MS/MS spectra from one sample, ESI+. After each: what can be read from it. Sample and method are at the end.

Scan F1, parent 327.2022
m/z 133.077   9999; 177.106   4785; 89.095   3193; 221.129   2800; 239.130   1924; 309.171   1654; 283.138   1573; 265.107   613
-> Best ion formula, uncertain: C14H31O8+. A better scan would help confirm this. Much of the strong signal is not assigned to this ion. RT = 141 s

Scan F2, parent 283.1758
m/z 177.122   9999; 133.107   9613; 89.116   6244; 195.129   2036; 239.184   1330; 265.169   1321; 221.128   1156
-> Composition C12H27O7+; not identified further. A better scan would help confirm this. Much of the strong signal is not assigned to this ion. RT = 138 s

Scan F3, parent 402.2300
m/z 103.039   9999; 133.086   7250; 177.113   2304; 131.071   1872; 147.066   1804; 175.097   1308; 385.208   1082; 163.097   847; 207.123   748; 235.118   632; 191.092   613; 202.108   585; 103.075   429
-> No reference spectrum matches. Ranked ion formulas (unconfirmed): C20H36NO5S+ 0.35. Fragments with one fitting formula: 103.039 C4H7O3+. RT = 134 s

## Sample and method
Sample origin: Homo sapiens
Instrument: LTQ Velos ETD
Material: cerebrospinal fluid
Clinical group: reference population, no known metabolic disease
Method: LC-MS/MS lipidomics, positive mode
Study: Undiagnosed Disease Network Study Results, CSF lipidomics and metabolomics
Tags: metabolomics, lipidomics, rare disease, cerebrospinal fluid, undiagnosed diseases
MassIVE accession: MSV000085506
